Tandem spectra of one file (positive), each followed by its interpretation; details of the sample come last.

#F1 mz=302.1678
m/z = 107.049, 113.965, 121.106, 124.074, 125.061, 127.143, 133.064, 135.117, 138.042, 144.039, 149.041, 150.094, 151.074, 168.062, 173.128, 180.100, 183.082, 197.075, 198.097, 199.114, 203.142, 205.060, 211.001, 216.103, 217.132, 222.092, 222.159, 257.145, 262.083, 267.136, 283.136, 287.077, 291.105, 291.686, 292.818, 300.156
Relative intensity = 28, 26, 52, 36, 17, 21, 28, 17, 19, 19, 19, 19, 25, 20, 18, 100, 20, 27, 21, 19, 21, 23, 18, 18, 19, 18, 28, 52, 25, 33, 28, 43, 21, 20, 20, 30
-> Mass differences fit CH3NO to 257.145. Fragments with one fitting formula: 135.117 C10H15+. Observed at 3.7 min.

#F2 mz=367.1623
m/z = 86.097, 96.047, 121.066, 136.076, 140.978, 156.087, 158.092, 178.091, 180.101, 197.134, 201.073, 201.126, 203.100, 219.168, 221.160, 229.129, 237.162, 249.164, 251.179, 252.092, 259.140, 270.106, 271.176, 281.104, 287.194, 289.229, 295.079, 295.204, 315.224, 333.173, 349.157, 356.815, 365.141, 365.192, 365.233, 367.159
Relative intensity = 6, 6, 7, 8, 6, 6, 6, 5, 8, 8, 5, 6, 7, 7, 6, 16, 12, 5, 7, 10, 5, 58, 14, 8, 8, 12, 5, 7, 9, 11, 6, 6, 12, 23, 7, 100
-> Tentative composition C19H24N2NaO4+. A better scan would help confirm this. Observed at 3.7 min.

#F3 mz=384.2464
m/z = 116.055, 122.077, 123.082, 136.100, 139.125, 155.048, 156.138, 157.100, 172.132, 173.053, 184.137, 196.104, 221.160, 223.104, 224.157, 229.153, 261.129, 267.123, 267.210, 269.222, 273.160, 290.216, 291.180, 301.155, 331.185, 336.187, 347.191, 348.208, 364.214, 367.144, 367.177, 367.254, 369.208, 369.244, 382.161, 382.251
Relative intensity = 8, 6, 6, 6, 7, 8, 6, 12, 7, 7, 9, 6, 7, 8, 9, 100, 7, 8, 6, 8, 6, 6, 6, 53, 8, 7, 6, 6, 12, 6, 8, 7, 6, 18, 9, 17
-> Tentative composition C19H34N3O5+. A better scan would help confirm this. Estimated probability 0.70. Observed at 3.9 min.
Peaks: 155.048: C11H7O+; 156.138: C9H18NO+; 157.100: C12H13+; 172.132: C9H18NO2+; 229.153: C11H21N2O3+; 267.123: C14H19O5+; 269.222: C15H29N2O2+; 273.160: C16H21N2O2+

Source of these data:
Source: Mus musculus
MS platform: maXis
Preparation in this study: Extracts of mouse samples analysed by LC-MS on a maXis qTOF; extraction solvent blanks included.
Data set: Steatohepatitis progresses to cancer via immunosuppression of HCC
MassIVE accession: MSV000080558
